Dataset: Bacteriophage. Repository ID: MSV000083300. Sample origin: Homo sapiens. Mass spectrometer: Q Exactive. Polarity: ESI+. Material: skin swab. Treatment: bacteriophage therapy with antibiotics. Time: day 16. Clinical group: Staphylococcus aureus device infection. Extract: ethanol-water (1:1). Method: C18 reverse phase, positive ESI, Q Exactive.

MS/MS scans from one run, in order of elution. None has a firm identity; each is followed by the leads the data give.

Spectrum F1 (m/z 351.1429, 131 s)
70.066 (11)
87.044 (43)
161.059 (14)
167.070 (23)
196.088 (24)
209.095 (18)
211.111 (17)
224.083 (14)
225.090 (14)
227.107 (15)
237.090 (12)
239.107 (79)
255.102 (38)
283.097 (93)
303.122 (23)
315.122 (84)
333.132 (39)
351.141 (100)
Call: Mass differences fit H2O to 333.132, 2 H2O to 315.122. Fragments with one fitting formula: 167.070 C9H11O3+, 87.044 C4H7O2+, 70.066 C4H8N+.

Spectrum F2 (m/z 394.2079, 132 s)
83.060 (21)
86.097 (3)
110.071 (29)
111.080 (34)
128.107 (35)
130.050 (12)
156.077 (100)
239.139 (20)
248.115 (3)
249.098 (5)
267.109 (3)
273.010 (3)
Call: Ion C18H28N5O5+, likely [M+H]+ of C18H27N5O5; structure open. Class: Carboxylic acids and derivatives.
Assigned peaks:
- 83.060: C4H7N2+
- 110.071: C5H8N3+
- 111.080: C7H11O+
- 128.107: C7H14NO+
- 130.050: C5H8NO3+
- 156.077: C6H10N3O2+
- 239.139: C12H19N2O3+
- 249.098: C11H13N4O3+
Candidates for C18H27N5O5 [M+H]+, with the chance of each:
- CCCCC=CC(=O)NC(CCC(N)=O)C(=O)NC(Cc1cnc[nH]1)C(=O)O (in silico), p=13%
- not listed, p=87%

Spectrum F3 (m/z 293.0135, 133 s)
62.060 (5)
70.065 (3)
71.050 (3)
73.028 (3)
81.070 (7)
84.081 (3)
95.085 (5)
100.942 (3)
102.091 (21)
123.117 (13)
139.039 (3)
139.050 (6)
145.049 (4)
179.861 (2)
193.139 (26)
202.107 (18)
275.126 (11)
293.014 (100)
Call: Ion formula C9H10N4NaO2S2+; adduct and structure open. This ion alone may not settle the call.

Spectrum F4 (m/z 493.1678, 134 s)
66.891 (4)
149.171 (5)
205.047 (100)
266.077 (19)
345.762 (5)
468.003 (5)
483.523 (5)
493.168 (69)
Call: Ion formula probably C22H30NaO11+. This scan alone may not settle the call.
Assigned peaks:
- 205.047: C9H10NaO4+
- 266.077: C11H15NaO6+•
- 493.168: C22H30NaO11+ (precursor)
Candidates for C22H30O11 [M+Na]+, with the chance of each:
- COc1cc(C(O)C(CO)Oc2c(OC)cc(C(O)C(O)CO)cc2OC)cc(OC)c1O (in silico), p=10%
- not listed, p=90%

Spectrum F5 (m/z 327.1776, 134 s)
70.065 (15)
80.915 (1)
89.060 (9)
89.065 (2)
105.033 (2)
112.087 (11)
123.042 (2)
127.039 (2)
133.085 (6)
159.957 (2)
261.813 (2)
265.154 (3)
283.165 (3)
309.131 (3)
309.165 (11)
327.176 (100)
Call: Fragments with one fitting formula: 127.039 C6H7O3+, 112.087 C5H10N3+, 105.033 C7H5O+, 89.060 C4H9O2+, 70.065 C4H8N+. Commonly read as 89.060 (polyethylene glycol unit), 70.065 (proline immonium), though other structures fit.

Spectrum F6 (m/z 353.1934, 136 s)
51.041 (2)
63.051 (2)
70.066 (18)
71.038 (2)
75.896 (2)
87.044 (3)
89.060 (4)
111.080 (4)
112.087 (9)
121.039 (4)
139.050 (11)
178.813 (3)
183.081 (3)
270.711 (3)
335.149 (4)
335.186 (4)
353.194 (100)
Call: Formula candidates: C15H25N6O4+ 0.73. Top candidate: [M+H]+ of C15H24N6O4. Assuming C15H25N6O4+: assigned ions: 139.050 C6H7N2O2+, 121.039 C6H5N2O+, 112.087 C5H10N3+, 111.080 C7H11O+, 87.044 C4H7O2+, 70.066 C4H8N+.

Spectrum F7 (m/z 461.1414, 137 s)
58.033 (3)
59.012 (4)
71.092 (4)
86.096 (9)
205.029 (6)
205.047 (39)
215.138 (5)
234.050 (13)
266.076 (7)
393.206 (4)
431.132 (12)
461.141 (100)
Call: Fragments with one fitting formula: 86.096 C5H12N+. Commonly read as 86.096 (leucine or isoleucine immonium), though other structures fit.

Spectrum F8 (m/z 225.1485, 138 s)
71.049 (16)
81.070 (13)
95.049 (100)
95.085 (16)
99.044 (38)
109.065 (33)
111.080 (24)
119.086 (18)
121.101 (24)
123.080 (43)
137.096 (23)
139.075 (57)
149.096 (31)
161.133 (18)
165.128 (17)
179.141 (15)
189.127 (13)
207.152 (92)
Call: Ion C13H21O3+, likely [M+H]+ of C13H20O3; structure open.
Assigned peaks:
- 71.049: C4H7O+
- 81.070: C6H9+
- 95.049: C6H7O+
- 95.085: C7H11+
- 99.044: C5H7O2+
- 109.065: C7H9O+
- 111.080: C7H11O+
- 119.086: C9H11+
- 121.101: C9H13+
- 123.080: C8H11O+
- 137.096: C9H13O+ loss of C4H8O2
- 139.075: C8H11O2+ loss of C5H10O
- 149.096: C10H13O+ loss of C3H8O2
- 161.133: C12H17+ loss of CH2O2 + H2O
- 165.128: C11H17O+ loss of C2H4O2
- 189.127: C13H17O+ loss of 2 H2O

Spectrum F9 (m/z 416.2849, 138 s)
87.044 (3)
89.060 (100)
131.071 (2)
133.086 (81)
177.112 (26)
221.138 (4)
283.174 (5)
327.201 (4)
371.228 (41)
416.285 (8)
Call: Ion C18H42NO9+, likely [M+NH4]+ of C18H38O9; structure open.
Assigned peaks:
- 89.060: C4H9O2+
- 133.086: C6H13O3+
- 177.112: C8H17O4+
- 283.174: C12H27O7+
- 327.201: C14H31O8+ loss of C4H11NO
- 371.228: C16H35O9+ loss of C2H7N
- 416.285: C18H42NO9+ (precursor)
Candidates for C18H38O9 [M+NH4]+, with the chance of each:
- 3,6,9,12,15,18,21,24-octaoxahexacosan-1-ol, CCOCCOCCOCCOCCOCCOCCOCCOCCO, p=41%
- not listed, p=59%

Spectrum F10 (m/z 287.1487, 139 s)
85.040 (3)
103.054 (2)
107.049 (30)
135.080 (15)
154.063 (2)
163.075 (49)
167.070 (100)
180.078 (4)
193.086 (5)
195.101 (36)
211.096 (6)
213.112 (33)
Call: [M+H]+ of C14H22O6; best candidate, uncertain: COc1cc(CCCO)cc(OC)c1OC(CO)CO.
Assigned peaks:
- 107.049: C7H7O+
- 135.080: C9H11O+
- 167.070: C9H11O3+
- 193.086: C11H13O3+ loss of C3H10O3
- 195.101: C11H15O3+ loss of C3H8O3
- 211.096: C11H15O4+ loss of C3H8O2
- 213.112: C11H17O4+ loss of C3H6O2
Candidates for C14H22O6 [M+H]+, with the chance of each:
- COc1cc(CCCO)cc(OC)c1OC(CO)CO, p=68%
- not listed, p=32%

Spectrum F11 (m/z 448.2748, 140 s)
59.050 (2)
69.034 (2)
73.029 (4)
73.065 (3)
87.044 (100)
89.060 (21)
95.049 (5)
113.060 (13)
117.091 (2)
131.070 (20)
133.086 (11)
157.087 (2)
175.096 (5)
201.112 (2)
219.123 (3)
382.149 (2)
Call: Ion formula probably C18H42NO11+.
Assigned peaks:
- 87.044: C4H7O2+
- 89.060: C4H9O2+
- 95.049: C6H7O+
- 113.060: C6H9O2+
- 131.070: C6H11O3+
- 133.086: C6H13O3+
- 175.096: C8H15O4+

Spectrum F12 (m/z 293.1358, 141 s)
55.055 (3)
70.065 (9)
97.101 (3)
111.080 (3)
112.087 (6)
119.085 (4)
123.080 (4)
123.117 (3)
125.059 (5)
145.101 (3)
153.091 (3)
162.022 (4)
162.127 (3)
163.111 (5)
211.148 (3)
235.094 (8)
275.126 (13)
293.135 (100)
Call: Mass differences fit H2O to 275.126. Formula candidates: C12H17N6O3+ 0.83. Top candidate: [M+H]+ of C12H16N6O3. Assuming C12H17N6O3+: assigned ions: 275.126 C12H15N6O2+, 235.094 C9H11N6O2+, 125.059 C7H9O2+, 123.080 C8H11O+, 112.087 C5H10N3+, 111.080 C7H11O+, 97.101 C7H13+, 70.065 C4H8N+, 55.055 C4H7+.

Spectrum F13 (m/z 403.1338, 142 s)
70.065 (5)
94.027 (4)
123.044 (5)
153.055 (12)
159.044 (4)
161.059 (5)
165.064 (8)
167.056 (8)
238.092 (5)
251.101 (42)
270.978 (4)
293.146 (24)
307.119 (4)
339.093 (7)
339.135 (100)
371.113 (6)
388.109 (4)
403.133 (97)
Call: Fragments with one fitting formula: 167.056 C6H7N4O2+, 153.055 C8H9O3+, 70.065 C4H8N+.

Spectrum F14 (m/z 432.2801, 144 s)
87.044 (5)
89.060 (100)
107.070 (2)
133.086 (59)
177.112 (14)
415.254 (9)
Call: Likely Nonaethylene glycol, OCCOCCOCCOCCOCCOCCOCCOCCOCCO (C18H38O10, [M+NH4]+). Class: Organooxygen compounds.
Assigned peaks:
- 87.044: C4H7O2+
- 89.060: C4H9O2+
- 133.086: C6H13O3+
- 177.112: C8H17O4+
- 415.254: C18H39O10+ loss of NH3
Candidates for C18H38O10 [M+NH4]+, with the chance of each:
- Nonaethylene glycol, OCCOCCOCCOCCOCCOCCOCCOCCOCCO, p=88%
- not listed, p=12%

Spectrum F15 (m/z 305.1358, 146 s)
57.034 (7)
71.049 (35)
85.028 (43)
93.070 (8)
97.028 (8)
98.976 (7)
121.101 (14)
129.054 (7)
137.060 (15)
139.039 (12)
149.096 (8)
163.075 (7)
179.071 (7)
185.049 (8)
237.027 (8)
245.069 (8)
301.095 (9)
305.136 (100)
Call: Ion C15H22NaO5+, likely [M+Na]+ of C15H22O5; structure open.
Assigned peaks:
- 57.034: C3H5O+
- 71.049: C4H7O+
- 85.028: C4H5O2+
- 93.070: C7H9+
- 97.028: C5H5O2+
- 121.101: C9H13+
- 129.054: C6H9O3+
- 137.060: C8H9O2+
- 139.039: C7H7O3+
- 149.096: C10H13O+
- 163.075: C10H11O2+
- 305.136: C15H22NaO5+ (precursor)

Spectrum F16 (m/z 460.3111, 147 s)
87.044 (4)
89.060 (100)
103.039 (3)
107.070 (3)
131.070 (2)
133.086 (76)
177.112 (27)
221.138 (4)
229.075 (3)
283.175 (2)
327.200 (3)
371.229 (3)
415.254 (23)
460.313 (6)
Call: [M+NH4]+ of C20H42O10; best candidate, uncertain: PEG-10EO, CCOCCOCCOCCOCCOCCOCCOCCOCCOCCO.
Assigned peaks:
- 87.044: C4H7O2+
- 89.060: C4H9O2+
- 133.086: C6H13O3+
- 177.112: C8H17O4+
- 221.138: C10H21O5+
- 415.254: C18H39O10+ loss of C2H7N
- 460.313: C20H46NO10+ (precursor)
Candidates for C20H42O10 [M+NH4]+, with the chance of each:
- PEG-10EO, CCOCCOCCOCCOCCOCCOCCOCCOCCOCCO, p=55%
- not listed, p=45%

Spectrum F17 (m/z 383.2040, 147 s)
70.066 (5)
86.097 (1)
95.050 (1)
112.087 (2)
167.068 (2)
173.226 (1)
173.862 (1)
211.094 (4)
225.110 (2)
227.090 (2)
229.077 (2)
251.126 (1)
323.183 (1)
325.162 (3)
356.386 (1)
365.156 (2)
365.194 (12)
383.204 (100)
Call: Mass differences fit H2O to 365.194, C2H4O2 to 323.183. Fragments with one fitting formula: 112.087 C5H10N3+, 95.050 C6H7O+, 86.097 C5H12N+.

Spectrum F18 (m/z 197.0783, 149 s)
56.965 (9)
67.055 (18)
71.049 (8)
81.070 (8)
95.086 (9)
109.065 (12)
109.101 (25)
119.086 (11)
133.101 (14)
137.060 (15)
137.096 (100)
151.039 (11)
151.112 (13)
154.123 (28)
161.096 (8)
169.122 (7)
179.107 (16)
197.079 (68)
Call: Ion formula probably C8H14NaO4+. Much of the strong signal is not assigned to this ion.

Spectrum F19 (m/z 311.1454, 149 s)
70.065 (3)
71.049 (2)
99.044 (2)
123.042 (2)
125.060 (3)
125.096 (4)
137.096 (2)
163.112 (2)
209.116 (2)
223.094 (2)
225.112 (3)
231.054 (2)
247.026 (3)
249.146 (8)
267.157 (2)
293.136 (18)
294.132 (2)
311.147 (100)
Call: Mass differences fit H2O to 293.136. Fragments with one fitting formula: 137.096 C9H13O+, 125.096 C8H13O+, 125.060 C7H9O2+, 99.044 C5H7O2+, 71.049 C4H7O+, 70.065 C4H8N+.

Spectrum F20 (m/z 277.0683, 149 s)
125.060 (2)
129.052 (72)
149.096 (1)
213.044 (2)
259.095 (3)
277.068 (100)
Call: [M+Na]+ of C12H14O6; best candidate, uncertain: 2-[2-(2-hydroxyethoxy)ethoxycarbonyl]benzoic acid, O=C(O)c1ccccc1C(=O)OCCOCCO. Class: Benzene and substituted derivatives.
Assigned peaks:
- 129.052: C4H10NaO3+
- 277.068: C12H14NaO6+ (precursor)
Candidates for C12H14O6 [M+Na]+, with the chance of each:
- 2-[2-(2-hydroxyethoxy)ethoxycarbonyl]benzoic acid, O=C(O)c1ccccc1C(=O)OCCOCCO, p=54%
- not listed, p=46%

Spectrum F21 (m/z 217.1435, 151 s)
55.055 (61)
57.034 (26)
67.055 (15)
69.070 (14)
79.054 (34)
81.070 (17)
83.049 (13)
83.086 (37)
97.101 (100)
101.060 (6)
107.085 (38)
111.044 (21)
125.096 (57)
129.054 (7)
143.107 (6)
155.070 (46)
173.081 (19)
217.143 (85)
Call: Tentatively the lipid MG 8:0;O (C11H22O5, [M+H-H2O]+).
Assigned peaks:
- 55.055: C4H7+
- 57.034: C3H5O+
- 67.055: C5H7+
- 69.070: C5H9+
- 79.054: C6H7+
- 81.070: C6H9+
- 83.049: C5H7O+
- 83.086: C6H11+
- 97.101: C7H13+
- 101.060: C5H9O2+
- 107.085: C8H11+
- 111.044: C6H7O2+
- 125.096: C8H13O+ loss of C3H8O3
- 129.054: C6H9O3+ loss of C5H12O
- 143.107: C8H15O2+ loss of C3H6O2
- 155.070: C8H11O3+ loss of C3H10O
- 173.081: C8H13O4+ loss of C3H8
- 217.143: C11H21O4+ (precursor)

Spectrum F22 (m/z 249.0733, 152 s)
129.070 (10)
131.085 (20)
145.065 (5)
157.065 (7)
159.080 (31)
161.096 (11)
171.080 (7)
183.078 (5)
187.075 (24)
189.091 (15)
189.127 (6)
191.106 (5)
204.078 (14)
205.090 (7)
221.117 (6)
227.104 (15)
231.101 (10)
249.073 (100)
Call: Ion formula probably C11H14NaO5+. This ion alone may not settle the call.

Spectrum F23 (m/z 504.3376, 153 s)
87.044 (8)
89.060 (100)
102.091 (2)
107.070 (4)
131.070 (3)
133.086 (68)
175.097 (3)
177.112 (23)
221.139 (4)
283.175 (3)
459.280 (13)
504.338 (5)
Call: [M+NH4]+ of C22H46O11; best candidate, uncertain: CCOCCOCCOCCOCCOCCOCCOCCOCCOCCOCCO.
Assigned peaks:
- 87.044: C4H7O2+
- 89.060: C4H9O2+
- 133.086: C6H13O3+
- 177.112: C8H17O4+
- 459.280: C20H43O11+ loss of C2H7N
- 504.338: C22H50NO11+ (precursor)
Candidates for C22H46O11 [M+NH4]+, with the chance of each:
- CCOCCOCCOCCOCCOCCOCCOCCOCCOCCOCCO, p=64%
- OCCOCCOCCOCCOCCCCOCCOCCOCCOCCOCCO, p=3%
- not listed, p=33%

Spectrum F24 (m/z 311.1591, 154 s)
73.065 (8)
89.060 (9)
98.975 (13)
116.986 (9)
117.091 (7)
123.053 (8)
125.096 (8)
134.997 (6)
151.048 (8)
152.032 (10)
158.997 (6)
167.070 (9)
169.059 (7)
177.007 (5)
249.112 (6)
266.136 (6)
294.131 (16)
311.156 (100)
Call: Fragments with one fitting formula: 167.070 C9H11O3+, 125.096 C8H13O+, 117.091 C6H13O2+, 89.060 C4H9O2+, 73.065 C4H9O+. Commonly read as 89.060 (polyethylene glycol unit), though other structures fit.

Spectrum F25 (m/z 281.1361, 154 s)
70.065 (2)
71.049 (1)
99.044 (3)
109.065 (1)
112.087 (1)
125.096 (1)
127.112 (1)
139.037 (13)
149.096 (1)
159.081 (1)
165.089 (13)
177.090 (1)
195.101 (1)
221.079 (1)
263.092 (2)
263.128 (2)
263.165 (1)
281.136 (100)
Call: Formula candidates: C11H17N6O3+ 0.54. Top candidate: [M+H]+ of C11H16N6O3. Assuming C11H17N6O3+: main product ions: 165.089 C6H9N6+, 112.087 C5H10N3+, 109.065 C7H9O+, 99.044 C5H7O2+, 71.049 C4H7O+, 70.065 C4H8N+.
